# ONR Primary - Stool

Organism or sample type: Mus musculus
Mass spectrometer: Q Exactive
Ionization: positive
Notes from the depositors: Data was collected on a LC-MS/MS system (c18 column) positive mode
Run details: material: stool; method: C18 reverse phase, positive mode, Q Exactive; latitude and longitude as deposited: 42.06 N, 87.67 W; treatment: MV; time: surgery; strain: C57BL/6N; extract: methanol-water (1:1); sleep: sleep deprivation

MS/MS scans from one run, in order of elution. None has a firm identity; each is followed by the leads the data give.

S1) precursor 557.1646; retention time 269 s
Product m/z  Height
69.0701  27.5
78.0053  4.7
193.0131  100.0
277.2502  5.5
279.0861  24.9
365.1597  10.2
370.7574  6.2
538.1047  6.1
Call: Ranked ion formulas (unconfirmed): C28H29O12+ (71% of fragment height). If right, neutral C28H28O12, [M+H]+. Assuming C28H29O12+: fragment formulas: 279.0861 C14H15O6+, 193.0131 C9H5O5+, 69.0701 C5H9+.

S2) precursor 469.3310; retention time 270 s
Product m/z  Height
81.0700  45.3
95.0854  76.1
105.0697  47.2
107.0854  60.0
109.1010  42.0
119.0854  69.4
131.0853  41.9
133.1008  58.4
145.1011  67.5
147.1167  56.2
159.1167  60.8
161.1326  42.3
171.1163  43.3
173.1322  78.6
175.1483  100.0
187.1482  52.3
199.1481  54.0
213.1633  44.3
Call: Small ions: 173.1322 C13H17+, 171.1163 C13H15+, 161.1326 C12H17+, 159.1167 C12H15+, 147.1167 C11H15+, 145.1011 C11H13+, 133.1008 C10H13+, 131.0853 C10H11+, 119.0854 C9H11+, 109.1010 C8H13+, 107.0854 C8H11+, 105.0697 C8H9+, 95.0854 C7H11+, 81.0700 C6H9+.

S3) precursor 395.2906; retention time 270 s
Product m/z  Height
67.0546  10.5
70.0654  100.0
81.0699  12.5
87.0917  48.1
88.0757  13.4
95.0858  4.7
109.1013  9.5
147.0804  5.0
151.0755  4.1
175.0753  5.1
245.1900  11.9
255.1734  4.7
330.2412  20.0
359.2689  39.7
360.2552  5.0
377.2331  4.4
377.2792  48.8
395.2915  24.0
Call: Ion C22H39N2O4+, likely [M+H]+ of C22H38N2O4; structure open.
Peaks: 67.0546 C5H7+; 70.0654 C4H8N+; 81.0699 C6H9+; 87.0917 C4H11N2+; 88.0757 C4H10NO+; 95.0858 C7H11+; 109.1013 C8H13+; 147.0804 C10H11O+; 151.0755 C9H11O2+; 175.0753 C11H11O2+; 245.1900 C17H25O+; 330.2412 C21H32NO2+ (CH7NO2 lost); 359.2689 C22H35N2O2+ (2 H2O lost); 377.2792 C22H37N2O3+ (H2O lost); 395.2915 precursor

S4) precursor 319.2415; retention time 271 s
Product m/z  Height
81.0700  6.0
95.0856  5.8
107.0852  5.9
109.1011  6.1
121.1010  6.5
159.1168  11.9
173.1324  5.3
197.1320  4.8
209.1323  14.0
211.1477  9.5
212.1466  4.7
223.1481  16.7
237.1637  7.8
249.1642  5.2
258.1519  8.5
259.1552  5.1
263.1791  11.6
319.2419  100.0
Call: Best ion formula, uncertain: C24H31+.
Peaks: 81.0700 C6H9+; 95.0856 C7H11+; 107.0852 C8H11+; 109.1011 C8H13+; 121.1010 C9H13+; 159.1168 C12H15+; 173.1324 C13H17+; 197.1320 C15H17+; 209.1323 C16H17+; 211.1477 C16H19+; 223.1481 C17H19+ (C7H12 lost); 237.1637 C18H21+ (C6H10 lost); 249.1642 C19H21+ (C5H10 lost); 263.1791 C20H23+ (C4H8 lost); 319.2419 precursor

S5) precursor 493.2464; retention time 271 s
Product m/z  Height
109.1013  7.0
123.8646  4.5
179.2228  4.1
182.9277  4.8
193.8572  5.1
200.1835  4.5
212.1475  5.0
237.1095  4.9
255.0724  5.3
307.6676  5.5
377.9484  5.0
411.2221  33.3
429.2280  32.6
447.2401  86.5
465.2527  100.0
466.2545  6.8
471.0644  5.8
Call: Ranked ion formulas (unconfirmed): C24H37N4O5S+ (63% of fragment height). Neutral losses: CO to 465.2527, CH2O2 to 447.2401. Small ions: 109.1013 C8H13+.

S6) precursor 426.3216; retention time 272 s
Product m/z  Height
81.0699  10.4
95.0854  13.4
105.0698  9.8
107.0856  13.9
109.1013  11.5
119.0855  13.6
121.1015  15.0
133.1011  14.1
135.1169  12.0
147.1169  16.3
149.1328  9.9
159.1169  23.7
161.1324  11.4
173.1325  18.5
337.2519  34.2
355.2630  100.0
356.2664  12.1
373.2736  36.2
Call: Likely Muricholic acid, CC(CCC(=O)O)C1CCC2C3C(O)C(O)C4CC(O)CCC4(C)C3CCC12C (C24H40O5, [M+NH4]+).
Chance of each structure for C24H40O5 [M+NH4]+: 0.72 Muricholic acid, CC(CCC(=O)O)C1CCC2C3C(O)C(O)C4CC(O)CCC4(C)C3CCC12C; 0.05 CC(CCC(=O)O)C1CCC2C3C(O)CC4CC(O)CCC4(C)C3C(O)CC12C; 0.23 something else
Peaks: 81.0699 C6H9+; 95.0854 C7H11+; 105.0698 C8H9+; 107.0856 C8H11+; 109.1013 C8H13+; 119.0855 C9H11+; 121.1015 C9H13+; 133.1011 C10H13+; 135.1169 C10H15+; 147.1169 C11H15+; 149.1328 C11H17+; 159.1169 C12H15+; 161.1324 C12H17+; 173.1325 C13H17+; 337.2519 C24H33O+ (H11NO4 lost); 355.2630 C24H35O2+ (H9NO3 lost); 373.2736 C24H37O3+ (2 H2O + NH3 lost)

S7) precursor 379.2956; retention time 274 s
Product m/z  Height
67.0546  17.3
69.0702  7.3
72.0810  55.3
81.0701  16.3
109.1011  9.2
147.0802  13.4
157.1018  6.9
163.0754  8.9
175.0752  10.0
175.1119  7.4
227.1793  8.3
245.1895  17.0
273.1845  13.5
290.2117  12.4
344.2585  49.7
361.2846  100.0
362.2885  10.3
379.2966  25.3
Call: Ion C22H39N2O3+, likely [M+H]+ of C22H38N2O3; structure open.
Peaks: 67.0546 C5H7+; 69.0702 C5H9+; 72.0810 C4H10N+; 81.0701 C6H9+; 109.1011 C8H13+; 147.0802 C10H11O+; 157.1018 C12H13+; 163.0754 C10H11O2+; 175.0752 C11H11O2+; 175.1119 C12H15O+; 245.1895 C17H25O+; 290.2117 C18H28NO2+ (C4H11NO lost); 344.2585 C22H34NO2+ (H2O + NH3 lost); 361.2846 C22H37N2O2+ (H2O lost); 379.2966 precursor

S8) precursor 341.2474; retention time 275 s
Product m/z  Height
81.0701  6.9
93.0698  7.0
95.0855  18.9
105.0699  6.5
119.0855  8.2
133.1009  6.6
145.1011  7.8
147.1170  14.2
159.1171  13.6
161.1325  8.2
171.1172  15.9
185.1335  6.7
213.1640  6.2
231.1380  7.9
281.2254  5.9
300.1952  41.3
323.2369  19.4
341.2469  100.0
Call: Ion C23H33O2+, likely [M+H-2H2O]+ of C23H36O4; structure open.
Chance of each structure for C23H36O4 [M+H-2H2O]+: 0.08 CC(CC(=O)O)C1CCC2C3C=CC4CC(O)CCC4(C)C3CC(O)C12C; 0.03 CC(CC(=O)O)C1C=CC2C3C(O)CC4CC(O)CCC4(C)C3CCC12C (in silico); 0.89 something else
Peaks: 81.0701 C6H9+; 93.0698 C7H9+; 95.0855 C7H11+; 105.0699 C8H9+; 119.0855 C9H11+; 133.1009 C10H13+; 145.1011 C11H13+; 147.1170 C11H15+; 159.1171 C12H15+; 161.1325 C12H17+; 171.1172 C13H15+; 213.1640 C16H21+; 231.1380 C15H19O2+; 281.2254 C21H29+ (C2H4O2 lost); 323.2369 C23H31O+ (H2O lost); 341.2469 precursor

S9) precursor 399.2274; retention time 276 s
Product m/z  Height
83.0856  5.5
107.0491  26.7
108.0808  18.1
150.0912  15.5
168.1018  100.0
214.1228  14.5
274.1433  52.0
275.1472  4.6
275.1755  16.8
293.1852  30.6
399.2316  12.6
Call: Ion C23H31N2O4+, likely [M+H]+ of C23H30N2O4; structure open.
Peaks: 83.0856 C6H11+; 107.0491 C7H7O+; 108.0808 C7H10N+; 150.0912 C9H12NO+; 168.1018 C9H14NO2+; 214.1228 C14H16NO+; 274.1433 C16H20NO3+; 275.1755 C16H23N2O2+; 293.1852 C16H25N2O3+; 399.2316 precursor

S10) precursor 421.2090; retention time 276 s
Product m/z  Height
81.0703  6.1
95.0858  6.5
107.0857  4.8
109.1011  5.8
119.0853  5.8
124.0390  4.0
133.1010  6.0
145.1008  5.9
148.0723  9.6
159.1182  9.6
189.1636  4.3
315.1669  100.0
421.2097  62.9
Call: Best ion formula, uncertain: C23H30N2NaO4+.
Peaks: 81.0703 C6H9+; 95.0858 C7H11+; 107.0857 C8H11+; 109.1011 C8H13+; 119.0853 C9H11+; 124.0390 C6H6NO2+; 133.1010 C10H13+; 145.1008 C11H13+; 148.0723 C7H11NNaO+; 189.1636 C14H21+; 315.1669 C16H24N2NaO3+; 421.2097 precursor

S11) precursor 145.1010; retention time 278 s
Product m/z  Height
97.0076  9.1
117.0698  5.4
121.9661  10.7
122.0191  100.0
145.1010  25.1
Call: Ion formula C11H13+; adduct and structure open. This scan alone may not settle the call. Some main peaks are unassigned, so the spectrum may be mixed.

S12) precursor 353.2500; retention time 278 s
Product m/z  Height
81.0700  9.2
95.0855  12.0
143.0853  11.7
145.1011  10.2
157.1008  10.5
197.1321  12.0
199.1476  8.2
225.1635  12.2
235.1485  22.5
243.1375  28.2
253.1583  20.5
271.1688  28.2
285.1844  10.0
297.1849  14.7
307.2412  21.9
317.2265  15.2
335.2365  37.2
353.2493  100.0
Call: Small ions: 145.1011 C11H13+, 143.0853 C11H11+, 95.0855 C7H11+, 81.0700 C6H9+.

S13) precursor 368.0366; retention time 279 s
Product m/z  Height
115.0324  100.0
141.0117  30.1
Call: Ion C14H14N3O5S2+, likely [M+H]+ of C14H13N3O5S2; structure open.
Chance of each structure for C14H13N3O5S2 [M+H]+: 0.11 5'-Hydroxy meloxicam, Cc1cnc(NC(=O)C2=C(O)c3c(O)cccc3S(=O)(=O)N2C)s1; 0.06 Cc1cnc(NC(=O)C2=C(O)c3cc(O)ccc3S(=O)(=O)N2C)s1 (in silico); 0.05 Cc1cnc(NC(=O)C2C(=O)c3c(O)cccc3S(=O)(=O)N2C)s1 (in silico); 0.04 Cc1cnc(NC(=O)C2C(=O)c3ccc(O)cc3S(=O)(=O)N2C)s1 (in silico); 0.74 something else
Peaks: 115.0324 C4H7N2S+; 141.0117 C5H5N2OS+

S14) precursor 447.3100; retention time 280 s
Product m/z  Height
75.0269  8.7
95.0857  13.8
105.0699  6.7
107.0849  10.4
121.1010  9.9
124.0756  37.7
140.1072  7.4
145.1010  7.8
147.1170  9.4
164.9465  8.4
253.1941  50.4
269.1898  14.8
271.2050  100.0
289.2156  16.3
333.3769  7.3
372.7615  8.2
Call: Ion C27H43O5+, likely [M+H]+ of C27H42O5; structure open.
Peaks: 95.0857 C7H11+; 105.0699 C8H9+; 107.0849 C8H11+; 121.1010 C9H13+; 145.1010 C11H13+; 147.1170 C11H15+; 253.1941 C19H25+; 269.1898 C19H25O+; 271.2050 C19H27O+; 289.2156 C19H29O2+

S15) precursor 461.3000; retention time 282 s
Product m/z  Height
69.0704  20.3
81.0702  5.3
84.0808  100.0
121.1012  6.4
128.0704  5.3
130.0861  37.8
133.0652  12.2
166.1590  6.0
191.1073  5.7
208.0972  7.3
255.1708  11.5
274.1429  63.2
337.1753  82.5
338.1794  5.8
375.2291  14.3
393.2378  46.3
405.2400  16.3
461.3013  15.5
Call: Ion C26H41N2O5+, likely [M+H]+ of C26H40N2O5; structure open.
Peaks: 69.0704 C5H9+; 81.0702 C6H9+; 84.0808 C5H10N+; 121.1012 C9H13+; 128.0704 C6H10NO2+; 130.0861 C6H12NO2+; 133.0652 C9H9O+; 166.1590 C11H20N+; 191.1073 C12H15O2+; 208.0972 C11H14NO3+; 255.1708 C13H23N2O3+; 274.1429 C16H20NO3+; 337.1753 C17H25N2O5+; 375.2291 C21H31N2O4+ (C5H10O lost); 393.2378 C21H33N2O5+ (C5H8 lost); 405.2400 C22H33N2O5+ (C4H8 lost); 461.3013 precursor

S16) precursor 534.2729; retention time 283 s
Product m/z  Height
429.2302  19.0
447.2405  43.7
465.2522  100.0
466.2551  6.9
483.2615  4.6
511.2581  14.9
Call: Ranked ion formulas (unconfirmed): C25H44NO9S+ (82% of fragment height).

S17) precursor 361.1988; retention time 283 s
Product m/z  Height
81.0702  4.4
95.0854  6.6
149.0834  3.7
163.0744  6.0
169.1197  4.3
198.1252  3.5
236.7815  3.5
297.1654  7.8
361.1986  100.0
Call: Best ion formula, uncertain: C21H29O5+. This scan alone may not settle the call.
Peaks: 81.0702 C6H9+; 95.0854 C7H11+; 163.0744 C10H11O2+; 361.1986 precursor

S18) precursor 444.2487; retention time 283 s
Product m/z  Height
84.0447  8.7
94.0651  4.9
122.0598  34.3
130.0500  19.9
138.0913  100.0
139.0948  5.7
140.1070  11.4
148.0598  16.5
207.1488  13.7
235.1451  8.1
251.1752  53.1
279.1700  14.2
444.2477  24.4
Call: Ranked ion formulas (unconfirmed): C24H34N3O5+ (92% of fragment height). If right, neutral C24H33N3O5, [M+H]+. Assuming C24H34N3O5+: assigned ions: 279.1700 C15H23N2O3+, 251.1752 C14H23N2O2+, 207.1488 C12H19N2O+, 148.0598 C5H10NO4+, 140.1070 C8H14NO+, 138.0913 C8H12NO+, 130.0500 C5H8NO3+, 122.0598 C7H8NO+, 94.0651 C6H8N+, 84.0447 C4H6NO+.

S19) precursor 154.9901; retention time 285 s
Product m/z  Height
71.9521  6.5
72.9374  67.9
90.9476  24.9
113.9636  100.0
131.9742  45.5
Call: Likely inorganic or metal-containing ion.

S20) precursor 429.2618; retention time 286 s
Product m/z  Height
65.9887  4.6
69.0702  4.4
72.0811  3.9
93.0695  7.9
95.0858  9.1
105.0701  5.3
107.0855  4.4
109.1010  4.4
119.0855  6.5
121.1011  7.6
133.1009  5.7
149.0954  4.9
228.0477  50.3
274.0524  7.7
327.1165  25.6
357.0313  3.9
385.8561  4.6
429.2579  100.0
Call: Small ions: 133.1009 C10H13+, 121.1011 C9H13+, 119.0855 C9H11+, 109.1010 C8H13+, 107.0855 C8H11+, 105.0701 C8H9+, 95.0858 C7H11+, 93.0695 C7H9+, 72.0811 C4H10N+, 69.0702 C5H9+.

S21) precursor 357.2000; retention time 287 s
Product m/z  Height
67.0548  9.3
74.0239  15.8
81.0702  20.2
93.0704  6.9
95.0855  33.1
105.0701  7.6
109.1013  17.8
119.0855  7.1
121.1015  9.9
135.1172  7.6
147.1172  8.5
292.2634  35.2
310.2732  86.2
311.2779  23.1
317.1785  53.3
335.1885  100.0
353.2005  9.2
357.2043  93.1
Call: Small ions: 147.1172 C11H15+, 135.1172 C10H15+, 121.1015 C9H13+, 119.0855 C9H11+, 109.1013 C8H13+, 105.0701 C8H9+, 95.0855 C7H11+, 93.0704 C7H9+, 81.0702 C6H9+, 74.0239 C2H4NO2+, 67.0548 C5H7+.

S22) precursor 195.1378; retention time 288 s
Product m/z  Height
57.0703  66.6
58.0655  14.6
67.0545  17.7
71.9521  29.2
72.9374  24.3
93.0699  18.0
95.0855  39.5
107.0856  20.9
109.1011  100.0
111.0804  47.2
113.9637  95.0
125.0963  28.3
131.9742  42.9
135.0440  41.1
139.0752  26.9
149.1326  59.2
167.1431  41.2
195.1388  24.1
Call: Ion C12H19O2+, likely [M+H]+ of C12H18O2; structure open.
Peaks: 57.0703 C4H9+; 67.0545 C5H7+; 93.0699 C7H9+; 95.0855 C7H11+; 107.0856 C8H11+ (C4H8O2 lost); 109.1011 C8H13+ (C4H6O2 lost); 111.0804 C7H11O+ (C5H8O lost); 125.0963 C8H13O+ (C4H6O lost); 139.0752 C8H11O2+ (C4H8 lost); 149.1326 C11H17+ (CH2O2 lost); 167.1431 C11H19O+ (CO lost); 195.1388 precursor

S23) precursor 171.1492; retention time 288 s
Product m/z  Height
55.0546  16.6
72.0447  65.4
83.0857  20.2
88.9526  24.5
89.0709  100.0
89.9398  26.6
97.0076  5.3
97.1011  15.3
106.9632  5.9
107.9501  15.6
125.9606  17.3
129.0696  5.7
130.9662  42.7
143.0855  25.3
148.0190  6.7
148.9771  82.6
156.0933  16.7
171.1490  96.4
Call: Tentatively 3-Cyclohexyl-1,1-dimethylurea, CN(C)C(=O)NC1CCCCC1 (C9H18N2O, [M+H]+).

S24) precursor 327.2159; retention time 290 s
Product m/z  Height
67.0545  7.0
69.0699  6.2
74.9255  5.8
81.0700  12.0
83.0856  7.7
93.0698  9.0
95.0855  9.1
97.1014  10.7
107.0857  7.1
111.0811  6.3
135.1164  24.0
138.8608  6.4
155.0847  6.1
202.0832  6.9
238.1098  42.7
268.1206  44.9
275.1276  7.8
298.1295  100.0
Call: Ion formula C18H31O5+; adduct and structure open. This scan alone may not settle the call. Some main peaks are unassigned, so the spectrum may be mixed.

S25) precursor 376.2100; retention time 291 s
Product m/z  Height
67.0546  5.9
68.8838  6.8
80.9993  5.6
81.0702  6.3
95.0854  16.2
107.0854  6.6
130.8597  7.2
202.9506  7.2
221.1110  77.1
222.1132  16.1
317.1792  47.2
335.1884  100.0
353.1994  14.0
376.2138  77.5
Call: Small ions: 107.0854 C8H11+, 95.0854 C7H11+, 81.0702 C6H9+, 67.0546 C5H7+.
